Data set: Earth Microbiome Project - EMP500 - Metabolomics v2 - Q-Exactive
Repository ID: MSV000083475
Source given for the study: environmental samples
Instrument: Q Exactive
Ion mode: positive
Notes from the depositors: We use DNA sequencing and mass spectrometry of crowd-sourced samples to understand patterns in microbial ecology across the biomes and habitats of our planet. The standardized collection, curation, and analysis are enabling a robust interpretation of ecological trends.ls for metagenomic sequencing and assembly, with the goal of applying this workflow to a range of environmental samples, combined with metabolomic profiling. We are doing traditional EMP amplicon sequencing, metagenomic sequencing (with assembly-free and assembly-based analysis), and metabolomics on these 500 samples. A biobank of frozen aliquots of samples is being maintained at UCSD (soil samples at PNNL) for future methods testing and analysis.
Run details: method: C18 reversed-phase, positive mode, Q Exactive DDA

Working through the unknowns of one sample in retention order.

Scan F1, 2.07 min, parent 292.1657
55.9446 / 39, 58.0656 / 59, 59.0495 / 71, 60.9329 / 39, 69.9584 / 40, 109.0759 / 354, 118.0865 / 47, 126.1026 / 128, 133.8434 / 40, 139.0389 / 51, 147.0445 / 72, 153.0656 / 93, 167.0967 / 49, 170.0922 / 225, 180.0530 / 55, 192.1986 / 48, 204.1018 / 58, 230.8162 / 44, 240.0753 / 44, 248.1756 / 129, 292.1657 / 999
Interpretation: Neutral losses: CO2 to 248.1756. Candidate ion formulas, none certain: C15H22N3O3+ (70% of fragment height). Assuming C15H22N3O3+: peaks explained: 248.1756 C14H22N3O+, 204.1018 C12H14NO2+, 170.0922 C7H12N3O2+, 153.0656 C7H9N2O2+, 147.0445 C9H7O2+, 139.0389 C7H7O3+, 126.1026 C6H12N3+, 118.0865 C5H12NO2+, 109.0759 C6H9N2+, 59.0495 C3H7O+, 58.0656 C3H8N+.

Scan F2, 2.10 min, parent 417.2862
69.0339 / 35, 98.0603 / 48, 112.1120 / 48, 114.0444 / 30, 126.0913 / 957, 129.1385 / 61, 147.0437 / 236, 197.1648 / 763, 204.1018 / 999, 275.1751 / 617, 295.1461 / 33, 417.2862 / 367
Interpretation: Candidate ion formulas, none certain: C23H37N4O3+ (93% of fragment height). If right, neutral C23H36N4O3, [M+H]+. Assuming C23H37N4O3+: peaks explained: 275.1751 C16H23N2O2+, 204.1018 C12H14NO2+, 197.1648 C11H21N2O+, 147.0437 C9H7O2+, 129.1385 C7H17N2+, 126.0913 C7H12NO+, 112.1120 C7H14N+, 98.0603 C5H8NO+.

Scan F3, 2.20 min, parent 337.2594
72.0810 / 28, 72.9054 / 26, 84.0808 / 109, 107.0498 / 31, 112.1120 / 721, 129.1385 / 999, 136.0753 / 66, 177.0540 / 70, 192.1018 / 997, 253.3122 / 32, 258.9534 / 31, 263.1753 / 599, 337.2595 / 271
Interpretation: Tentatively NCCCNCCCCNCCCNC(=O)Cc1ccccc1O or a related isomer (C18H32N4O2, [M+H]+). (p = 0.50).
Peak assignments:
  84.0808 C5H10N+
  112.1120 C7H14N+
  129.1385 C7H17N2+
  136.0753 C8H10NO+
  192.1018 C11H14NO2+
  263.1753 C15H23N2O2+ (loss of C3H10N2)
  337.2595 C18H33N4O2+ precursor
Structure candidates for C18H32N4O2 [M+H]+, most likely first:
  NCCCNCCCCNCCCNC(=O)Cc1ccc(O)cc1 0.21
  NCCCNCCCCNCCCNC(=O)Cc1ccccc1O 0.11
  NCCCNCCCCNCCCNC(=O)Cc1cccc(O)c1 0.07
  something else 0.61
